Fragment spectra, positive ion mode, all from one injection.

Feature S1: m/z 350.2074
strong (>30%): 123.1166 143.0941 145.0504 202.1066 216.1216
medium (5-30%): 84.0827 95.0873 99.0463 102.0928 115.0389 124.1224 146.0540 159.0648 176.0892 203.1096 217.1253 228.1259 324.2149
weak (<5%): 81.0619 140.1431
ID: Tentatively Ile-Ala-Phe, CCC(C)C(N)C(=O)NC(C)C(=O)NC(Cc1ccccc1)C(=O)O or a related isomer (C18H27N3O4, [M+H]+). Class: Polypeptides. A better scan would help confirm this. Estimated probability 0.67. Observed at 223 s.
Structure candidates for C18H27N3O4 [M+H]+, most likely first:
0.67 Ile-Ala-Phe, CCC(C)C(N)C(=O)NC(C)C(=O)NC(Cc1ccccc1)C(=O)O
0.05 Leu-Ala-Phe, CC(C)CC(N)C(=O)NC(C)C(=O)NC(Cc1ccccc1)C(=O)O
0.28 not listed
Peaks:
228.1259 = C14H16N2O+•
202.1066 = C9H16NO4+
159.0648 = C7H11O4+
145.0504 = C6H9O4+
140.1431 = C9H18N+
123.1166 = C9H15+
115.0389 = C5H7O3+

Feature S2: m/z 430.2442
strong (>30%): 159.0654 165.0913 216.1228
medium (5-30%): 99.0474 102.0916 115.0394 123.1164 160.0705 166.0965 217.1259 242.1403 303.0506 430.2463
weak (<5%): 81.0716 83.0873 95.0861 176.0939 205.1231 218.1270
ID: Likely COC(=O)CCC(=O)OCCN1C(C)(C)CC(OC(=O)CCC(=O)OC)CC1(C)C (C21H35NO8, [M+H]+). Class: Carboxylic acids and derivatives. Estimated probability 0.76. Observed at 234 s.
Structure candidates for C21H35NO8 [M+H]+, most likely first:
0.76 COC(=O)CCC(=O)OCCN1C(C)(C)CC(OC(=O)CCC(=O)OC)CC1(C)C
0.24 not listed
Peaks:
430.2463 = precursor
216.1228 = C10H18NO4+
159.0654 = C7H11O4+ from *CCOC(=O)CCC(=O)OC
123.1164 = C9H15+
115.0394 = C5H7O3+ from *C(=O)CCC(=O)OC
102.0916 = C5H12NO+

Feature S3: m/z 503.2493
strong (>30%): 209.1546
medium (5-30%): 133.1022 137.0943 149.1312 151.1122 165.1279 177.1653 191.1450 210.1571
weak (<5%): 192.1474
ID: Ion formula C24H39O11+; adduct and structure open. Class: Fatty Acyls. A better scan would help confirm this. Estimated probability 0.97. Observed at 236 s.
Peaks:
209.1546 = C13H21O2+
165.1279 = C11H17O+
151.1122 = C10H15O+

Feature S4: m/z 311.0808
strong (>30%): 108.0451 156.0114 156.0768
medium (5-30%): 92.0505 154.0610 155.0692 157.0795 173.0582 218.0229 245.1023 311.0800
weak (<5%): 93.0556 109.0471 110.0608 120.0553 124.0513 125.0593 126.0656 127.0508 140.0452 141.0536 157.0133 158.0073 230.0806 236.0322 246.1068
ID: Likely Sulfadimethoxine, COc1cc(NS(=O)(=O)c2ccc(N)cc2)nc(OC)n1 (C12H14N4O4S, [M+H]+). Class: Benzene and substituted derivatives. Estimated probability 0.79. Observed at 262 s.
Structure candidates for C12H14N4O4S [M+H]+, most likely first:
0.79 Sulfadimethoxine, COc1cc(NS(=O)(=O)c2ccc(N)cc2)nc(OC)n1
0.09 sulphamoprine, COc1cc(OC)nc(NS(=O)(=O)c2ccc(N)cc2)n1
0.05 Sulfadoxine, COc1ncnc(NS(=O)(=O)c2ccc(N)cc2)c1OC
0.07 not listed
Peaks:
311.0800 = precursor
218.0229 = C6H8N3O4S+ from *S(=O)(=O)Nc1cc(OC)nc(OC)n1
156.0768 = C6H10N3O2+ from *Nc1cc(OC)nc(OC)n1
156.0114 = C6H6NO2S+ from *S(=O)(=O)c1ccc(N)cc1
154.0610 = C6H8N3O2+ from *Nc1cc(OC)nc(OC)n1
108.0451 = C6H6NO+
92.0505 = C6H6N+ from *c1ccc(N)cc1

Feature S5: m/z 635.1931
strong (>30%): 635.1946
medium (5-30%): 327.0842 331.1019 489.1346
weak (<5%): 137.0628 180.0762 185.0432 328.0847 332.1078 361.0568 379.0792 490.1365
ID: Tentatively Neohesperidin dihydrochalcone, COc1ccc(CCC(=O)c2c(O)cc(OC3OC(CO)C(O)C(O)C3OC3OC(C)C(O)C(O)C3O)cc2O)cc1O or a related isomer (C28H36O15, [M+Na]+). Class: Flavonoids. Estimated probability 0.59. Observed at 267 s.
Structure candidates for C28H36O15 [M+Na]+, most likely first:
0.59 Neohesperidin dihydrochalcone, COc1ccc(CCC(=O)c2c(O)cc(OC3OC(CO)C(O)C(O)C3OC3OC(C)C(O)C(O)C3O)cc2O)cc1O
0.23 COc1cc(CCC(=O)c2c(O)cc(OC3OC(CO)C(O)C(O)C3OC3OC(C)C(O)C(O)C3O)cc2O)ccc1O
0.03 COc1ccc(CCC(=O)c2c(O)cc(OC3C(OC4C(O)OC(CO)C(O)C4O)OC(C)C(O)C3O)cc2O)cc1O
0.15 not listed
Peaks:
635.1946 = precursor
379.0792 = C19H16NaO7+
361.0568 = C17H13O9+
327.0842 = C16H16NaO6+
185.0432 = C6H10NaO5+

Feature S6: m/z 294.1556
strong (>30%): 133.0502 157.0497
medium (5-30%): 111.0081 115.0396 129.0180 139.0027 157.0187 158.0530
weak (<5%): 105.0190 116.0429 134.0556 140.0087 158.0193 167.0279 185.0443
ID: [M+NH4]+ of C12H20O7; best candidate, uncertain: Triethyl citrate, CCOC(=O)CC(O)(CC(=O)OCC)C(=O)OCC. Class: Carboxylic acids and derivatives. Estimated probability 0.64. Observed at 311 s.
Structure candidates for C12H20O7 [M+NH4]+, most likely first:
0.64 Triethyl citrate, CCOC(=O)CC(O)(CC(=O)OCC)C(=O)OCC
0.36 not listed
Peaks:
157.0497 = C7H9O4+
133.0502 = C5H9O4+
129.0180 = C5H5O4+
115.0396 = C5H7O3+
111.0081 = C5H3O3+

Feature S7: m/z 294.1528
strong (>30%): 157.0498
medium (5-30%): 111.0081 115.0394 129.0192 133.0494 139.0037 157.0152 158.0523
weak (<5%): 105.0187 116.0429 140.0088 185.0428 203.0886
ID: [M+NH4]+ of C12H20O7; probably Triethyl citrate, CCOC(=O)CC(O)(CC(=O)OCC)C(=O)OCC or a near isomer. Class: Carboxylic acids and derivatives. Estimated probability 0.89. Observed at 324 s.
Structure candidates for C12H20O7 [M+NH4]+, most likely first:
0.43 Triethyl citrate, CCOC(=O)CC(O)(CC(=O)OCC)C(=O)OCC
0.57 not listed
Peaks:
157.0498 = C7H9O4+
133.0494 = C5H9O4+
129.0192 = C5H5O4+
115.0394 = C5H7O3+
111.0081 = C5H3O3+

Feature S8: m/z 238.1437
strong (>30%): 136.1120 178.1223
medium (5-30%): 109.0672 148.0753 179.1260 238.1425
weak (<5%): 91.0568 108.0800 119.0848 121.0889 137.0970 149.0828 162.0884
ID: C13H20NO3+; most likely C13H19NO3 as [M+H]+. No structure assigned. Estimated probability 0.86. Observed at 324 s.
Peaks:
238.1425 = precursor
178.1223 = C11H16NO+
148.0753 = C9H10NO+
136.1120 = C9H14N+
119.0848 = C9H11+

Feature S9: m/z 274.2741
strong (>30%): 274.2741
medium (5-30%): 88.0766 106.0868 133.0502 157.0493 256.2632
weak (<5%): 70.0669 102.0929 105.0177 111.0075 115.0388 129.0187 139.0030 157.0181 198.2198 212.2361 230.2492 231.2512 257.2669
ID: Tentatively Lauryldiethanolamine, CCCCCCCCCCCCN(CCO)CCO or a related isomer (C16H35NO2, [M+H]+). Estimated probability 0.56. Observed at 344 s.
Structure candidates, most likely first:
0.30 Palmitic acid, CCCCCCCCCCCCCCCC(=O)O as [M+NH4]+
0.30 Lauryldiethanolamine, CCCCCCCCCCCCN(CCO)CCO as [M+H]+
0.04 Methyl pentadecanoate, CCCCCCCCCCCCCCC(=O)OC as [M+NH4]+
0.36 not listed
Peaks:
274.2741 = precursor
256.2632 = C16H34NO+
230.2492 = C14H32NO+
106.0868 = C4H12NO2+
88.0766 = C4H10NO+

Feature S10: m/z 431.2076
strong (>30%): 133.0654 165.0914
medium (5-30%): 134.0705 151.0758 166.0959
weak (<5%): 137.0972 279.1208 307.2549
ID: C24H31O7+; most likely C24H30O7 as [M+H]+. No structure assigned. A better scan would help confirm this. Estimated probability 0.72. Observed at 372 s.
Peaks:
151.0758 = C9H11O2+
133.0654 = C9H9O+

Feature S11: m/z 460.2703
strong (>30%): 119.0864 135.0799
medium (5-30%): 107.0865 120.0903 136.0830
weak (<5%): 91.0504 129.0567 133.0643 147.0632 281.1432 415.2126
ID: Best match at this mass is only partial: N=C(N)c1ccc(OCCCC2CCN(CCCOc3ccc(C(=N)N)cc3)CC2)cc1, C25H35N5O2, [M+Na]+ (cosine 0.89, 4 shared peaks). Formula: undetermined. Small ions: 119.0864 C9H11+, 107.0865 C8H11+. Observed at 379 s.

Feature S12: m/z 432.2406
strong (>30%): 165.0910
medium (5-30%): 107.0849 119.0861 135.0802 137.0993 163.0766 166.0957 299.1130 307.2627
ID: Best ion formula, uncertain: C24H34NO6+. Estimated probability 0.73. Observed at 382 s.
Peaks:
135.0802 = C9H11O+
119.0861 = C9H11+
107.0849 = C8H11+

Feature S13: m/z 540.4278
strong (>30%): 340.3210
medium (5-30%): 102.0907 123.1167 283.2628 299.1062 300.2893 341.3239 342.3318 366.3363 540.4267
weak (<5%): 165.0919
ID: C31H58NO6+; most likely C31H57NO6 as [M+H]+. No structure assigned. Class: Fatty Acyls. Estimated probability 0.81. Observed at 472 s.
Structure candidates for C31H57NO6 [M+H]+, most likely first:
0.23 CCCCCCCCCCCCCCCC(=O)OCCN1C(C)(C)CC(OC(=O)CCC(=O)O)CC1(C)C (in silico)
0.77 not listed
Peaks:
540.4267 = precursor
366.3363 = C23H44NO2+
340.3210 = C21H42NO2+
300.2893 = C18H38NO2+
283.2628 = C18H35O2+
123.1167 = C9H15+
102.0907 = C5H12NO+

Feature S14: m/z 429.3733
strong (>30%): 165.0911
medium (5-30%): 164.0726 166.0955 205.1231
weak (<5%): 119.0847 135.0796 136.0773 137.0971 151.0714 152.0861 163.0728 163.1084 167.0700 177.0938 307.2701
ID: Ion formula C29H49O2+; adduct and structure open. Class: Prenol lipids. A better scan would help confirm this. Estimated probability 0.94. Observed at 526 s.
Structure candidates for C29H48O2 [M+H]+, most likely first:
0.30 C=C(C)CCCC(C)CCCC(C)CCCC1(C)CCc2c(C)c(O)c(C)c(C)c2O1
0.03 C=C(C)C(CCC(C)CCCC(C)C)CCC1(C)CCc2c(C)c(O)c(C)c(C)c2O1
0.67 not listed
Peaks:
205.1231 = C13H17O2+

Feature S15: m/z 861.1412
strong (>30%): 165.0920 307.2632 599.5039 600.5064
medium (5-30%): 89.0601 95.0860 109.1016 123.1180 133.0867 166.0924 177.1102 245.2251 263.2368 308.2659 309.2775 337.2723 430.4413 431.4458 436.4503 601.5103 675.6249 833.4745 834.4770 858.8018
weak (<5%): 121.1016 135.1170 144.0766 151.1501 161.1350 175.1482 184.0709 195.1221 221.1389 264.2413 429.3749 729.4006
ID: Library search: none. Formula: undetermined. Small ions: 109.1016 C8H13+, 95.0860 C7H11+, 89.0601 C4H9O2+. Observed at 545 s.

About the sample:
Source given for the study: food metagenome
Instrument: maXis
Study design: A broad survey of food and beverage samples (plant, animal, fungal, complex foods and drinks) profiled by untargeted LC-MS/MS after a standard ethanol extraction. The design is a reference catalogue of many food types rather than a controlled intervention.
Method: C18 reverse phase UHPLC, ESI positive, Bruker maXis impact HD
Setting: liquid
Material: beverage
Extract: ethanol-water (9:1)
Food category: beverage_nonalcoholic
Dataset: GFOP - Food - Beverage - Data set 1
Tags: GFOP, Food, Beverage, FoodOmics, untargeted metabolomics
